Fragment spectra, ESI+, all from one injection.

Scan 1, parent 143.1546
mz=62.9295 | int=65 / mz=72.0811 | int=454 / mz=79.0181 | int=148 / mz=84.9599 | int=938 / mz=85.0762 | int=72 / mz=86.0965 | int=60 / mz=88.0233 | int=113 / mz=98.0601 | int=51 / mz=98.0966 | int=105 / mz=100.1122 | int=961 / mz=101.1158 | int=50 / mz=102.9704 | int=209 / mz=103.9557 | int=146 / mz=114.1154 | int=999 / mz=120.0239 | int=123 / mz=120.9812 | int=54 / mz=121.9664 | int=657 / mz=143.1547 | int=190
Likely formula C8H18N2 ([M+H]+, ion C8H19N2+). Estimated probability 0.74. Observed at 236 s.
Peak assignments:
- 72.0811: C4H10N+ loss of C4H9N
- 85.0762: C4H9N2+ loss of C4H10
- 86.0965: C5H12N+ loss of C3H7N
- 98.0966: C6H12N+ loss of C2H7N
- 100.1122: C6H14N+ loss of C2H5N
- 143.1547: C8H19N2+ precursor

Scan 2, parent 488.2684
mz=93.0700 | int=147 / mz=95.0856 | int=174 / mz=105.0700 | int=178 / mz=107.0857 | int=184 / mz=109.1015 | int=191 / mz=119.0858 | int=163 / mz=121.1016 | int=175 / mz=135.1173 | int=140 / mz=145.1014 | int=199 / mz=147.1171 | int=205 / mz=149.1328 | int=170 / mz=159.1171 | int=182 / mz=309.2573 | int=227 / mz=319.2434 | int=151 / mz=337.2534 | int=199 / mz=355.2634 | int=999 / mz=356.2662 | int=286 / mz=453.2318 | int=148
Likely formula C24H38O7S ([M+NH4]+, ion C24H42NO7S+). Estimated probability 0.74. Observed at 236 s.
Peak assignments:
- 93.0700: C7H9+
- 95.0856: C7H11+
- 105.0700: C8H9+
- 107.0857: C8H11+
- 109.1015: C8H13+
- 119.0858: C9H11+
- 121.1016: C9H13+
- 135.1173: C10H15+
- 145.1014: C11H13+
- 147.1171: C11H15+
- 149.1328: C11H17+
- 159.1171: C12H15+
- 309.2573: C23H33+
- 453.2318: C24H37O6S+ loss of H2O + NH3

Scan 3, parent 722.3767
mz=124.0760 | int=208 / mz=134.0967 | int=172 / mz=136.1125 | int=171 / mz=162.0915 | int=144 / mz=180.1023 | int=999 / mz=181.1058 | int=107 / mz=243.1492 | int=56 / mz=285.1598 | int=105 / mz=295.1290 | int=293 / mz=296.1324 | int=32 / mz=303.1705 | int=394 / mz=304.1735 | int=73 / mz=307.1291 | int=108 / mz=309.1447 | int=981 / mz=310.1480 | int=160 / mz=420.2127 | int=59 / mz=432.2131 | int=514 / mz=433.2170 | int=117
Fragments with one fitting formula: 136.1125 C9H14N+, 134.0967 C9H12N+, 124.0760 C7H10NO+. No formula scored well. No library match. Observed at 237 s.

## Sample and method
Species: Homo sapiens
MS platform: Q Exactive
Preparation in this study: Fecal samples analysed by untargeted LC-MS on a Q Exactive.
Material: feces
Clinical group: inflammatory bowel disease
Study: IBD Stool Samples Metabolomics
Tags: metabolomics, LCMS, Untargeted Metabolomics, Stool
